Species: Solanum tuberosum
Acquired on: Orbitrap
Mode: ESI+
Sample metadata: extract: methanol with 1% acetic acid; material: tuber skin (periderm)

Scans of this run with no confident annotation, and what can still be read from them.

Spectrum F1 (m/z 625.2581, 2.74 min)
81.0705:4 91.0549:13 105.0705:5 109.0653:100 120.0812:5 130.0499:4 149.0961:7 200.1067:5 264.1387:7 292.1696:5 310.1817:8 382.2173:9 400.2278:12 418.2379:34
[M+H]+ of C36H36N2O8; probably Grossamide or its isomer, COc1cc(C2Oc3c(OC)cc(C=CC(=O)NCCc4ccc(O)cc4)cc3C2C(=O)NCCc2ccc(O)cc2)ccc1O or a near isomer. A better scan would help confirm this.
Candidates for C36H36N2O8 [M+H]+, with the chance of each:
- Grossamide or its isomer, COc1cc(C2Oc3c(OC)cc(C=CC(=O)NCCc4ccc(O)cc4)cc3C2C(=O)NCCc2ccc(O)cc2)ccc1O (30%)
- COc1cc(C=C(C(=O)NCCc2ccc(O)cc2)C(=Cc2ccc(O)c(OC)c2)C(=O)NCCc2ccc(O)cc2)ccc1O (4%)
- COc1cc(O)cc(C2Oc3c(OC)cc(C=CC(=O)NCCc4ccc(O)cc4)cc3C2C(=O)NCCc2ccc(O)cc2)c1 (3%)
- not listed (63%)
Assigned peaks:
- 418.2379 C27H32NO3+
- 400.2278 C27H30NO2+
- 382.2173 C27H28NO+
- 310.1817 C20H24NO2+
- 292.1696 C20H22NO+
- 264.1387 C18H18NO+
- 200.1067 C13H14NO+
- 149.0961 C10H13O+
- 130.0499 C5H8NO3+
- 120.0812 C8H10N+
- 109.0653 C7H9O+
- 105.0705 C8H9+
- 91.0549 C7H7+
- 81.0705 C6H9+

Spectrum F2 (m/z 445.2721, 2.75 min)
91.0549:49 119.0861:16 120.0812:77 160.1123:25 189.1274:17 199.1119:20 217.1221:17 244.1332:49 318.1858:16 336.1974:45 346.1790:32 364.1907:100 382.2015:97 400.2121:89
Small ions: 160.1123 C11H14N+, 120.0812 C8H10N+, 119.0861 C9H11+, 91.0549 C7H7+. Possible markers: 120.0812 (phenylalanine immonium), 91.0549 (benzyl or tropylium). Candidate ion formulas, none certain: C25H37N2O5+ 0.12.

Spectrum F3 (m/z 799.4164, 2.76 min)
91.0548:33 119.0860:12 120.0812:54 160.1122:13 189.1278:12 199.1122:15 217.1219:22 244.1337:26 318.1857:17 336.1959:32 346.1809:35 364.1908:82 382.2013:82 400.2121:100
Possibly a dimer of the ion at 400.2121. Small ions: 160.1122 C11H14N+, 120.0812 C8H10N+, 119.0860 C9H11+, 91.0548 C7H7+. Possible markers: 120.0812 (phenylalanine immonium), 91.0548 (benzyl or tropylium).

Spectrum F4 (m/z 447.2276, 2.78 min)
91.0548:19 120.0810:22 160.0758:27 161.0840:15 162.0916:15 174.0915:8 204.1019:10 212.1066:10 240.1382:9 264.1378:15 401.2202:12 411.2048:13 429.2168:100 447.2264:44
C27H31N2O4+; most likely C27H30N2O4 as [M+H]+. No structure assigned.
Assigned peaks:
- 447.2264 C27H31N2O4+ precursor
- 429.2168 C27H29N2O3+ (H2O lost)
- 411.2048 C27H27N2O2+ (2 H2O lost)
- 264.1378 C18H18NO+ (C9H13NO3 lost)
- 240.1382 C16H18NO+
- 212.1066 C14H14NO+
- 204.1019 C12H14NO2+
- 174.0915 C11H12NO+
- 162.0916 C10H12NO+
- 161.0840 C10H11NO+•
- 160.0758 C10H10NO+
- 120.0810 C8H10N+
- 91.0548 C7H7+

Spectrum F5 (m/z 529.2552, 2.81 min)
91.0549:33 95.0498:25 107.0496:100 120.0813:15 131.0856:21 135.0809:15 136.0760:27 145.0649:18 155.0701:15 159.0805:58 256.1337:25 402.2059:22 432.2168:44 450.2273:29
[M+NH4]+ of C28H33NO8; a weak lead is Scoparasin C, CC1CC=CC2C3OC3(C)C(C)C3C(Cc4ccc(O)cc4)NC(=O)C23OC(=O)OC=CC(C)(O)C1=O or something close to it.
Assigned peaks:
- 450.2273 C27H32NO5+ (CH5NO3 lost)
- 432.2168 C27H30NO4+ (CH7NO4 lost)
- 402.2059 C26H28NO3+ (C2H9NO5 lost)
- 256.1337 C16H18NO2+
- 159.0805 C11H11O+
- 155.0701 C8H11O3+
- 145.0649 C10H9O+
- 136.0760 C8H10NO+
- 135.0809 C9H11O+
- 131.0856 C10H11+
- 120.0813 C8H10N+
- 107.0496 C7H7O+
- 95.0498 C6H7O+
- 91.0549 C7H7+

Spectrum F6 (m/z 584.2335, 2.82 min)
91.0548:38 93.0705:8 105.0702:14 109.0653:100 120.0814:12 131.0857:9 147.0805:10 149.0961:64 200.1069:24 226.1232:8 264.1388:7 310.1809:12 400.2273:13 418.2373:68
Small ions: 131.0857 C10H11+, 120.0814 C8H10N+, 105.0702 C8H9+, 93.0705 C7H9+, 91.0548 C7H7+. Possible markers: 91.0548 (benzyl or tropylium). Candidate ion formulas, none certain: C27H38NO13+ 0.33.

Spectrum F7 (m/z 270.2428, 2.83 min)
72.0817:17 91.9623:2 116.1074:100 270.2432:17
C16H32NO2+; most likely C16H31NO2 as [M+H]+. No structure assigned.
Assigned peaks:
- 270.2432 C16H32NO2+ precursor
- 116.1074 C6H14NO+ (C10H18O lost)
- 72.0817 C4H10N+ (C12H22O2 lost)

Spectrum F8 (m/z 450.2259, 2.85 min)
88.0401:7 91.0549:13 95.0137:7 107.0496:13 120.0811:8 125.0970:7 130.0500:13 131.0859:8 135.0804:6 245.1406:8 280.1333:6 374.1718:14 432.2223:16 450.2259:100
Ion formula probably C25H33NNaO5+. This ion alone may not settle the call.
Assigned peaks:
- 450.2259 C25H33NNaO5+ precursor
- 374.1718 C22H25NNaO3+ (C3H8O2 lost)
- 245.1406 C12H21O5+
- 135.0804 C9H11O+
- 131.0859 C10H11+
- 130.0500 C5H8NO3+
- 125.0970 C8H13O+
- 120.0811 C8H10N+
- 107.0496 C7H7O+
- 95.0137 C5H3O2+
- 91.0549 C7H7+
- 88.0401 C3H6NO2+

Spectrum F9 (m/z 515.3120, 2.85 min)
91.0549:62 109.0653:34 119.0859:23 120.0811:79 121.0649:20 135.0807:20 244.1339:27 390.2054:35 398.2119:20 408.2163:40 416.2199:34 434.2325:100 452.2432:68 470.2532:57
C29H43N2O6+; most likely C29H39NO6 as [M+NH4]+. No structure assigned.
Assigned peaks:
- 470.2532 C27H36NO6+ (C2H7N lost)
- 452.2432 C27H34NO5+ (C2H9NO lost)
- 434.2325 C27H32NO4+ (C2H11NO2 lost)
- 416.2199 C24H32O6+•
- 398.2119 C27H28NO2+ (C2H15NO4 lost)
- 390.2054 C22H30O6+•
- 244.1339 C15H18NO2+
- 135.0807 C9H11O+
- 121.0649 C8H9O+
- 120.0811 C8H10N+
- 119.0859 C9H11+
- 109.0653 C7H9O+
- 91.0549 C7H7+

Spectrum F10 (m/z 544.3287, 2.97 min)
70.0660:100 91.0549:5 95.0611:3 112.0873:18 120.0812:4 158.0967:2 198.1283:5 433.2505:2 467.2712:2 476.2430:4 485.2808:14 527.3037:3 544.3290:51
Ion formula probably C32H42N5O3+.
Assigned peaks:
- 544.3290 C32H42N5O3+ precursor
- 485.2808 C31H37N2O3+ (CH5N3 lost)
- 198.1283 C14H16N+
- 120.0812 C8H10N+
- 112.0873 C5H10N3+
- 91.0549 C7H7+
- 70.0660 C4H8N+

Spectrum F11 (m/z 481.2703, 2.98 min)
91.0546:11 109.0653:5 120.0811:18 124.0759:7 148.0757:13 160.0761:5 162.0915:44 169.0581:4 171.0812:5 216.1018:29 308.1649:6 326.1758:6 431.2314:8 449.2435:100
C28H37N2O5+; most likely C28H36N2O5 as [M+H]+. No structure assigned.
Assigned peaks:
- 449.2435 C27H33N2O4+ (CH4O lost)
- 431.2314 C27H31N2O3+ (CH6O2 lost)
- 326.1758 C20H24NO3+ (C8H13NO2 lost)
- 308.1649 C20H22NO2+ (C8H15NO3 lost)
- 216.1018 C13H14NO2+
- 171.0812 C12H11O+
- 162.0915 C10H12NO+
- 160.0761 C10H10NO+
- 148.0757 C9H10NO+
- 124.0759 C7H10NO+
- 120.0811 C8H10N+
- 109.0653 C7H9O+
- 91.0546 C7H7+

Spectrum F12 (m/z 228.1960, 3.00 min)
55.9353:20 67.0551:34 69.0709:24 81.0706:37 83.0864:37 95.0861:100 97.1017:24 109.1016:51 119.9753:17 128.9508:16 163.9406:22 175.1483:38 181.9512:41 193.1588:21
Precursor loses H2O + NH3 to 193.1588. Small ions: 109.1016 C8H13+, 97.1017 C7H13+, 95.0861 C7H11+, 83.0864 C6H11+, 81.0706 C6H9+, 69.0709 C5H9+, 67.0551 C5H7+.

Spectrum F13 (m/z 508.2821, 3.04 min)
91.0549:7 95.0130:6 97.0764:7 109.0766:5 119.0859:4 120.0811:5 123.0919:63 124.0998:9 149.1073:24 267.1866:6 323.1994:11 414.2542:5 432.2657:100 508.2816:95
Ion formula probably C30H34N7O+.

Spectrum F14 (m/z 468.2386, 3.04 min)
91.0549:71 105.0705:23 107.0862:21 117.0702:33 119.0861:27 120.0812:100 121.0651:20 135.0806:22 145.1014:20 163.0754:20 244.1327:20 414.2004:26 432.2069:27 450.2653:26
C27H34NO6+; most likely C27H33NO6 as [M+H]+. No structure assigned.
Assigned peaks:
- 244.1327 C15H18NO2+
- 163.0754 C10H11O2+
- 145.1014 C11H13+
- 135.0806 C9H11O+
- 121.0651 C8H9O+
- 120.0812 C8H10N+
- 119.0861 C9H11+
- 117.0702 C9H9+
- 107.0862 C8H11+
- 105.0705 C8H9+
- 91.0549 C7H7+

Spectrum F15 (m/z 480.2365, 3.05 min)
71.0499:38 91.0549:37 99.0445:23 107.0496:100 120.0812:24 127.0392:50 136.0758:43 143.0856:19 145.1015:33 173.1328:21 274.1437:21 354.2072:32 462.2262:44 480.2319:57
Precursor loses H2O to 462.2262. Candidate ion formulas, none certain: C28H34NO6+ 0.65; C26H35NNaO6+ 0.22. Under C28H34NO6+: main product ions: 462.2262 C28H32NO5+, 354.2072 C22H28NO3+, 274.1437 C16H20NO3+, 173.1328 C13H17+, 145.1015 C11H13+, 143.0856 C11H11+, 136.0758 C8H10NO+, 127.0392 C6H7O3+, 120.0812 C8H10N+, 107.0496 C7H7O+, 99.0445 C5H7O2+, 91.0549 C7H7+, 71.0499 C4H7O+.

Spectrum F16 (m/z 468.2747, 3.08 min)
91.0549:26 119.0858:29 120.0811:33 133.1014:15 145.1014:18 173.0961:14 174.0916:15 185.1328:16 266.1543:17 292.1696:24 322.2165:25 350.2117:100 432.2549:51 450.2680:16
C28H38NO5+; most likely C28H37NO5 as [M+H]+. No structure assigned.
Assigned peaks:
- 450.2680 C28H36NO4+ (H2O lost)
- 432.2549 C28H34NO3+ (2 H2O lost)
- 350.2117 C23H28NO2+ (C5H10O3 lost)
- 322.2165 C22H28NO+ (C6H10O4 lost)
- 292.1696 C20H22NO+ (C8H16O4 lost)
- 266.1543 C18H20NO+
- 185.1328 C14H17+
- 174.0916 C11H12NO+
- 173.0961 C12H13O+
- 145.1014 C11H13+
- 133.1014 C10H13+
- 120.0811 C8H10N+
- 119.0858 C9H11+
- 91.0549 C7H7+

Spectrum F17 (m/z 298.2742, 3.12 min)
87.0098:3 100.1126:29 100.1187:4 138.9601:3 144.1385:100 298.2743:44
[M+H]+ of C18H35NO2; best candidate, uncertain: Spiroxamine, CCCN(CC)CC1COC2(CCC(C(C)(C)C)CC2)O1. Likely class: Organooxygen compounds.
Candidates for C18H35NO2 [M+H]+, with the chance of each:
- Spiroxamine, CCCN(CC)CC1COC2(CCC(C(C)(C)C)CC2)O1 (63%)
- not listed (37%)
Assigned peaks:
- 298.2743 C18H36NO2+ precursor
- 144.1385 C8H18NO+ (C10H18O lost)
- 100.1126 C6H14N+ (C12H22O2 lost)

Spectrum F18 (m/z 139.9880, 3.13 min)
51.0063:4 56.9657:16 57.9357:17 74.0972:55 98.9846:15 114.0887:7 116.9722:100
Likely inorganic or metal-containing ion. A better scan would help confirm this.

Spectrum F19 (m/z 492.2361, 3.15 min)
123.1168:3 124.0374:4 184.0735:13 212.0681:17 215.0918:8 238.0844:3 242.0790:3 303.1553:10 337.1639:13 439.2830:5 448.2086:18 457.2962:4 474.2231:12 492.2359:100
Candidate ion formulas, none certain: C22H39NO9P+ 0.70; C27H35NNaO6+ 0.24. The first would be C22H38NO9P as [M+H]+. Under C22H39NO9P+: peaks explained: 474.2231 C22H37NO8P+, 448.2086 C20H35NO8P+, 337.1639 C18H25O6+, 303.1553 C11H28O7P+, 242.0790 C7H17NO6P+, 238.0844 C8H17NO5P+, 215.0918 C10H15O5+, 212.0681 C6H15NO5P+, 184.0735 C5H15NO4P+, 123.1168 C9H15+.

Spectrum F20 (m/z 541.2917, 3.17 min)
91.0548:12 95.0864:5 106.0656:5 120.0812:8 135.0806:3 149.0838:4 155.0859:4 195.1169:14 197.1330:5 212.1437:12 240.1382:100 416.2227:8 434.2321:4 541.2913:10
Ion formula probably C30H41N2O7+.
Candidates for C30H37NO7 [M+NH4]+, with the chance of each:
- 19,20-Epoxycytochalasin Q, CC(=O)OC1C2OC2C(C)(O)C(=O)C(C)CC=CC2C3OC3(C)C(C)C3C(Cc4ccccc4)NC(=O)C213 (7%)
- 19,20-Epoxycytochalasin D, C=C1C(C)C2C(Cc3ccccc3)NC(=O)C23C(C=CCC(C)C(=O)C(C)(O)C2OC2C3OC(C)=O)C1O (4%)
- not listed (89%)
Assigned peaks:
- 541.2913 C30H41N2O7+ precursor
- 416.2227 C27H30NO3+ (C3H11NO4 lost)
- 240.1382 C16H18NO+
- 212.1437 C15H18N+
- 197.1330 C15H17+
- 195.1169 C15H15+
- 120.0812 C8H10N+
- 106.0656 C7H8N+
- 95.0864 C7H11+
- 91.0548 C7H7+

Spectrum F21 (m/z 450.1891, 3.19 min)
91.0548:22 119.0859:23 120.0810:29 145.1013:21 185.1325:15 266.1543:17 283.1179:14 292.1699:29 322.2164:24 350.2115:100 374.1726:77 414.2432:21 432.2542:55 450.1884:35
Ion formula probably C24H29NNaO6+. This ion alone may not settle the call.
Assigned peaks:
- 450.1884 C24H29NNaO6+ precursor
- 374.1726 C22H25NNaO3+ (C2H4O3 lost)
- 185.1325 C14H17+
- 145.1013 C11H13+
- 120.0810 C8H10N+
- 119.0859 C9H11+
- 91.0548 C7H7+

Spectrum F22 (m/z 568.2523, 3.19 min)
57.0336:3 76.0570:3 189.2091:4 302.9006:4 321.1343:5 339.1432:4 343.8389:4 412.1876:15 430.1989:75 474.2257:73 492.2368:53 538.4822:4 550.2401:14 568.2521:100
Ion formula probably C29H39NNaO9+.
Assigned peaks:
- 568.2521 C29H39NNaO9+ precursor
- 550.2401 C29H37NNaO8+ (H2O lost)
- 430.1989 C25H29NNaO4+ (C4H10O5 lost)
- 57.0336 C3H5O+

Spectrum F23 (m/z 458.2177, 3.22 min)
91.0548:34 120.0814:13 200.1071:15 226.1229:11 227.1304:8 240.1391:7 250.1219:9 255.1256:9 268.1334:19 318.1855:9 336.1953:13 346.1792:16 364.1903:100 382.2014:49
C25H32NO7+; most likely C25H31NO7 as [M+H]+. No structure assigned.
Assigned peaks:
- 382.2014 C23H28NO4+ (C2H4O3 lost)
- 364.1903 C23H26NO3+ (C2H6O4 lost)
- 346.1792 C23H24NO2+ (C2H8O5 lost)
- 336.1953 C22H26NO2+ (C3H6O5 lost)
- 318.1855 C22H24NO+ (C3H8O6 lost)
- 268.1334 C17H18NO2+ (C8H14O5 lost)
- 250.1219 C17H16NO+
- 240.1391 C16H18NO+
- 226.1229 C15H16NO+
- 200.1071 C13H14NO+
- 120.0814 C8H10N+
- 91.0548 C7H7+

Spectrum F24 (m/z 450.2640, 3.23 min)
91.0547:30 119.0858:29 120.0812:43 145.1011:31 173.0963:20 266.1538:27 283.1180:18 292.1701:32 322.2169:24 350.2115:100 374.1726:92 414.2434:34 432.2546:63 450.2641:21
C28H36NO4+; most likely C28H35NO4 as [M+H]+. No structure assigned.
Candidates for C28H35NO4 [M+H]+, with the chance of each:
- 7-deoxy-cytochalasin z7, CC1=CC2C=CCC(C)C(O)C(C)C=CC(=O)OC23C(=O)NC(Cc2ccccc2)C3C1C (11%)
- not listed (89%)
Assigned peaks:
- 450.2641 C28H36NO4+ precursor
- 432.2546 C28H34NO3+ (H2O lost)
- 414.2434 C28H32NO2+ (2 H2O lost)
- 350.2115 C23H28NO2+ (C5H8O2 lost)
- 322.2169 C22H28NO+ (C6H8O3 lost)
- 292.1701 C20H22NO+ (C8H14O3 lost)
- 266.1538 C18H20NO+ (C10H16O3 lost)
- 173.0963 C12H13O+
- 145.1011 C11H13+
- 120.0812 C8H10N+
- 119.0858 C9H11+
- 91.0547 C7H7+

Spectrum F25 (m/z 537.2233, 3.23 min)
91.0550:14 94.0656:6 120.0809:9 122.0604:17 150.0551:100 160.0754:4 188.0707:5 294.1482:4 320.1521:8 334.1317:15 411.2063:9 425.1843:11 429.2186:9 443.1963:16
Small ions: 120.0809 C8H10N+, 94.0656 C6H8N+, 91.0550 C7H7+.

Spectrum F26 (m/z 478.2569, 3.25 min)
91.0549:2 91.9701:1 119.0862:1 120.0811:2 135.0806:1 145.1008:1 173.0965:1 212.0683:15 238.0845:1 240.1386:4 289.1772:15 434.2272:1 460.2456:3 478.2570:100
Precursor loses H2O to 460.2456. Small ions: 120.0811 C8H10N+, 119.0862 C9H11+, 91.0549 C7H7+. Candidate ion formulas, none certain: C24H36N3O7+ 0.19; C27H37NNaO5+ 0.10.

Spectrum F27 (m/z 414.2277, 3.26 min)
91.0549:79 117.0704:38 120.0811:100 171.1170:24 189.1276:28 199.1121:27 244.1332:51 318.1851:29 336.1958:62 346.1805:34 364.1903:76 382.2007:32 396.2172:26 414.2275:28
C24H32NO5+; most likely C24H31NO5 as [M+H]+. No structure assigned.
Assigned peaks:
- 414.2275 C24H32NO5+ precursor
- 396.2172 C24H30NO4+ (H2O lost)
- 382.2007 C23H28NO4+ (CH4O lost)
- 364.1903 C23H26NO3+ (CH6O2 lost)
- 346.1805 C23H24NO2+ (CH8O3 lost)
- 336.1958 C22H26NO2+ (C2H6O3 lost)
- 318.1851 C22H24NO+ (C2H8O4 lost)
- 244.1332 C15H18NO2+ (C9H14O3 lost)
- 199.1121 C14H15O+
- 189.1276 C13H17O+
- 171.1170 C13H15+
- 120.0811 C8H10N+
- 117.0704 C9H9+
- 91.0549 C7H7+

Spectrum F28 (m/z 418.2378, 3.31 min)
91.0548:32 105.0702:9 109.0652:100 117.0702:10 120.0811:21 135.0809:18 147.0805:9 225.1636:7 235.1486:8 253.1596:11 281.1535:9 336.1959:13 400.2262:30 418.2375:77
Ion formula probably C27H32NO3+.
Assigned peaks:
- 418.2375 C27H32NO3+ precursor
- 400.2262 C27H30NO2+ (H2O lost)
- 336.1959 C22H26NO2+ (C5H6O lost)
- 281.1535 C19H21O2+ (C8H11NO lost)
- 253.1596 C18H21O+ (C9H11NO2 lost)
- 235.1486 C18H19+ (C9H13NO3 lost)
- 225.1636 C17H21+ (C10H11NO3 lost)
- 147.0805 C10H11O+
- 135.0809 C9H11O+
- 120.0811 C8H10N+
- 117.0702 C9H9+
- 109.0652 C7H9O+
- 105.0702 C8H9+
- 91.0548 C7H7+

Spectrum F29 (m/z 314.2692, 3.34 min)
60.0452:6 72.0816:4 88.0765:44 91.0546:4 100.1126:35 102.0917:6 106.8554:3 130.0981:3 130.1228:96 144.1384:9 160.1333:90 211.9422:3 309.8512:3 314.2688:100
[M+H]+ of C18H35NO3; a weak lead is CCCN(CC)CC1COC2(CCC(C(C)(C)CO)CC2)O1 or something close to it.
Assigned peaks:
- 314.2688 C18H36NO3+ precursor
- 160.1333 C8H18NO2+ (C10H18O lost)
- 144.1384 C8H18NO+ (C10H18O2 lost)
- 130.1228 C7H16NO+ (C11H20O2 lost)
- 102.0917 C5H12NO+
- 100.1126 C6H14N+
- 88.0765 C4H10NO+
- 72.0816 C4H10N+
- 60.0452 C2H6NO+
